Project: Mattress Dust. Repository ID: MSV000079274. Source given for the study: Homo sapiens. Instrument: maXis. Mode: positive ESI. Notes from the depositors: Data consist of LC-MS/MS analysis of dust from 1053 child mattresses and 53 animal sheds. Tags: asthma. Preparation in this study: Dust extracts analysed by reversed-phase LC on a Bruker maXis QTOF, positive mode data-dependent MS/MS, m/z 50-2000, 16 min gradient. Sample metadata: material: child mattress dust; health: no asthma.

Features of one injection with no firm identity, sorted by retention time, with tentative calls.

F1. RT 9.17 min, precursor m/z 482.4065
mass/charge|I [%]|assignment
89.060|5|
133.086|100|
134.088|8|
151.096|5|C6H15O4+
177.112|48|
183.211|17|C13H27+
195.122|11|C8H19O5+
221.140|9|
239.150|9|C10H23O6+
271.263|8|
283.174|37|C12H27O7+
284.176|9|
315.290|8|
465.376|8|C25H53O7+
Identity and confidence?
Ion C25H56NO7+, likely [M+NH4]+ of C25H52O7; structure open. Class: Organooxygen compounds. Estimated probability 0.87.
Possible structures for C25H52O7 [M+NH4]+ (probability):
CCCCCCCCCCCCCOCCOCCOCCOCCOCCOCCO (0.24)
CCCCCCCCCCCC(C)OCCOCCOCCOCCOCCOCCO (in silico) (0.08)
something else (0.68)

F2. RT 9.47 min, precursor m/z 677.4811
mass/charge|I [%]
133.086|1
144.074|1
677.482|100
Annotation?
Ion formula C34H70NaO11+; adduct and structure open. This ion alone may not settle the call.

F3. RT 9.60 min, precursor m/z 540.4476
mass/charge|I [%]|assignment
133.085|100|
134.088|18|
141.164|12|C10H21+
177.112|89|
178.114|13|
197.226|31|C14H29+
221.139|16|
239.147|14|C10H23O6+
283.172|16|
285.277|29|C18H37O2+
327.200|48|C14H31O8+
329.303|18|
523.421|37|C28H59O8+
524.426|13|
What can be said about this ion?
Ion C28H62NO8+, likely [M+NH4]+ of C28H58O8; structure open. Class: Organooxygen compounds. This scan alone may not settle the call. Estimated probability 0.84.
Possible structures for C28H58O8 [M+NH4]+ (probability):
CCCCCCCCCCCCCCOCCOCCOCCOCCOCCOCCOCCO (0.36)
something else (0.64)
